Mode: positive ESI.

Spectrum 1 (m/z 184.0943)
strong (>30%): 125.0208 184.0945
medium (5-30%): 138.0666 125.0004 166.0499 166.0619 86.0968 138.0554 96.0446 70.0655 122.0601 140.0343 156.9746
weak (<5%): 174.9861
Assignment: [M+Na]+ of C7H15NO3; best candidate, uncertain: Carnitine, C[N+](C)(C)CC(O)CC(=O)O. Estimated probability 0.57. tR 18 s.
Peaks: 70.0655 C4H8N+; 86.0968 C5H12N+; 96.0446 C5H6NO+; 125.0208 C4H6NaO3+; 184.0945 C7H15NNaO3+ precursor
Ranked candidates for C7H16NO3 [M+Na]+: 57% Carnitine, C[N+](C)(C)CC(O)CC(=O)O; 43% other

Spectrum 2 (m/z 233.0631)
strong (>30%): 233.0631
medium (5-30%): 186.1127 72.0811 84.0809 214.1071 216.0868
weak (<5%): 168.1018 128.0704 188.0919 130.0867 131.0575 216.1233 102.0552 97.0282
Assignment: Low-mass fragments fit 128.0704 C6H10NO2+, 102.0552 C4H8NO2+, 97.0282 C5H5O2+. Formula: undetermined. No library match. tR 18 s.

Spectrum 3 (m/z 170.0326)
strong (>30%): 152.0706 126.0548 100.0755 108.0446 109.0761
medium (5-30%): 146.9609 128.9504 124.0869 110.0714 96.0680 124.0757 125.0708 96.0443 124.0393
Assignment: Likely inorganic or metal-containing ion. A better scan would help confirm this. Estimated probability 0.78. tR 19 s.

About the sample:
Organism or sample type: Rattus
Instrument: Q Exactive
Preparation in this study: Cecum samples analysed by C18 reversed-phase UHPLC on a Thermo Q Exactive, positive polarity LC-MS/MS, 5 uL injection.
Material: cecum
Method: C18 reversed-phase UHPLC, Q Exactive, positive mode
Title: SEED - Rat Cecum
Keywords: SEED, CMI, rat, cecum
MassIVE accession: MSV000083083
